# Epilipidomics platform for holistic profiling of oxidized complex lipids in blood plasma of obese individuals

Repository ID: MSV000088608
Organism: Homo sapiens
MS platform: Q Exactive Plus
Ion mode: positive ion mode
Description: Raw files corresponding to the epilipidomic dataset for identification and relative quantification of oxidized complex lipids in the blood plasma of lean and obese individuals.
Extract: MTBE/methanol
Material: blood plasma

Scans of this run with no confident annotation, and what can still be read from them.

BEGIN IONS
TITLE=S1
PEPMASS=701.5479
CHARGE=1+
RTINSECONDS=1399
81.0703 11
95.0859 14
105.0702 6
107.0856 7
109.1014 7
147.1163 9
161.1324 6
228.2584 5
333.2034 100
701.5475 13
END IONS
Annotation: Ion formula probably C45H74NaO4+.

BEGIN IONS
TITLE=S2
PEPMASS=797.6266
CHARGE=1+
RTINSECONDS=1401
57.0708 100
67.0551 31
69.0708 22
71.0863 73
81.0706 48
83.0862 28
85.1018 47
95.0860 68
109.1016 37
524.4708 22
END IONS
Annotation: By mass alone: 109.1016 C8H13+, 95.0860 C7H11+, 85.1018 C6H13+, 83.0862 C6H11+, 81.0706 C6H9+, 71.0863 C5H11+. No formula scored well. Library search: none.

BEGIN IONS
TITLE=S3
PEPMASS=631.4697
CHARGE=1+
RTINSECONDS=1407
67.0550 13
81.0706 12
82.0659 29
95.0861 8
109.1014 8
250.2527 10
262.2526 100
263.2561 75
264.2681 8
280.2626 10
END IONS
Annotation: By mass alone: 109.1014 C8H13+, 95.0861 C7H11+, 82.0659 C5H8N+, 81.0706 C6H9+, 67.0550 C5H7+. No formula scored well. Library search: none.

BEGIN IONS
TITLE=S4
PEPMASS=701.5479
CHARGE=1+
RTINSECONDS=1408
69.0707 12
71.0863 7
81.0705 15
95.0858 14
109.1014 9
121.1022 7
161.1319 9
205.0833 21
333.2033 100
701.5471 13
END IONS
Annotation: By mass alone: 109.1014 C8H13+, 95.0858 C7H11+, 81.0705 C6H9+. No formula scored well. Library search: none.

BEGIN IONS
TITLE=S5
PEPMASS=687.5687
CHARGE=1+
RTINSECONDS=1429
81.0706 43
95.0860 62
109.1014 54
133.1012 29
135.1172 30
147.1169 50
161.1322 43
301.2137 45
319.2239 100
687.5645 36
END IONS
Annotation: Ion formula probably C45H76NaO3+. This scan alone may not settle the call. Confidence 0.75.
Peak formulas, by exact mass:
687.5645: precursor
161.1322: C12H17+
147.1169: C11H15+
135.1172: C10H15+
133.1012: C10H13+
109.1014: C8H13+
95.0860: C7H11+
81.0706: C6H9+

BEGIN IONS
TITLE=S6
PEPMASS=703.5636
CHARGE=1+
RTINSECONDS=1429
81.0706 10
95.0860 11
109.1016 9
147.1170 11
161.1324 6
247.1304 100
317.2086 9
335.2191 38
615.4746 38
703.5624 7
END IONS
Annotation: Ion formula probably C45H76NaO4+.

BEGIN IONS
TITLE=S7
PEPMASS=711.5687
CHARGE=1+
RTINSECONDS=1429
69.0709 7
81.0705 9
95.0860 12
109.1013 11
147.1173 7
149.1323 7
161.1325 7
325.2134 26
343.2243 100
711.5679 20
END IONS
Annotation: Ion formula probably C47H76NaO3+.

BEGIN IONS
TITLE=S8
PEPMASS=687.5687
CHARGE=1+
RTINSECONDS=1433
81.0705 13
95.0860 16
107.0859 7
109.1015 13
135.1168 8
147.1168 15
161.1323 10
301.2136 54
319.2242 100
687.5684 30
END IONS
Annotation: Ion formula probably C45H76NaO3+.

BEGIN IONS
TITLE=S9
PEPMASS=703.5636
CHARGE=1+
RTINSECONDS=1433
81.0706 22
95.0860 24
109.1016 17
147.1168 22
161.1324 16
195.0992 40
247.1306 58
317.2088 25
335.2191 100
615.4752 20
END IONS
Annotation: Ion formula probably C45H76NaO4+. Confidence 0.71.
Peak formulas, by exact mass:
247.1306: C13H20NaO3+
195.0992: C9H16NaO3+
161.1324: C12H17+
147.1168: C11H15+
109.1016: C8H13+
95.0860: C7H11+
81.0706: C6H9+

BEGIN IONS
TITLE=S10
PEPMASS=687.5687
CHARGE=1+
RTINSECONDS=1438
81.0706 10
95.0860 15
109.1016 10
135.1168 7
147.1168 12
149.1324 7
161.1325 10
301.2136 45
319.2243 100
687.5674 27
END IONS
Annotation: Ion formula probably C45H76NaO3+.

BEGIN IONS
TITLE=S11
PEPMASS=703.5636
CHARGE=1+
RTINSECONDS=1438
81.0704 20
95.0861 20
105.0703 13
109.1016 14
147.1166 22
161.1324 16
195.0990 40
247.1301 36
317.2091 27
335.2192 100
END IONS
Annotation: Ion formula probably C45H76NaO4+. Confidence 0.71.
Peak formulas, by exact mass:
317.2091: C18H30NaO3+
195.0990: C9H16NaO3+
161.1324: C12H17+
147.1166: C11H15+
109.1016: C8H13+
105.0703: C8H9+
95.0861: C7H11+
81.0704: C6H9+

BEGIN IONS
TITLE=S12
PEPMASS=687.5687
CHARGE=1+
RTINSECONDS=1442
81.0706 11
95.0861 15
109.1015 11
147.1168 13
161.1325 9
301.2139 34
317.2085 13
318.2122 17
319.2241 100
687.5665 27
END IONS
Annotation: Ion C45H76NaO3+, likely [M+Na]+ of C45H76O3; structure open.

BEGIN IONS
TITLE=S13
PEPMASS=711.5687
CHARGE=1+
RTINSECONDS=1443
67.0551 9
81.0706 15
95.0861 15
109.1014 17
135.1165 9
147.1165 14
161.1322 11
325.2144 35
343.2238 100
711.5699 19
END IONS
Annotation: Ion formula probably C47H76NaO3+. Confidence 0.56.
Peak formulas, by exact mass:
711.5699: precursor
325.2144: C20H30NaO2+
161.1322: C12H17+
147.1165: C11H15+
135.1165: C10H15+
109.1014: C8H13+
95.0861: C7H11+
81.0706: C6H9+
67.0551: C5H7+

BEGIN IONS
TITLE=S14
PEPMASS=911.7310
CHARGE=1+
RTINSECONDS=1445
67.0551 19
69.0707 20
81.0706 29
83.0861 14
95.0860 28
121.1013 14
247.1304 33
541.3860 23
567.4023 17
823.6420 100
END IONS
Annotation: By mass alone: 121.1013 C9H13+, 95.0860 C7H11+, 83.0861 C6H11+, 81.0706 C6H9+. No formula scored well. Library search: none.

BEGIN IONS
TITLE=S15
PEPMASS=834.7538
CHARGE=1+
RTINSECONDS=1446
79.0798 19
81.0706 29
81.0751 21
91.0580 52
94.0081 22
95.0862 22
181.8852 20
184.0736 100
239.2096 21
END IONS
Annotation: By mass alone: 95.0862 C7H11+, 81.0706 C6H9+. No formula scored well. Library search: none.
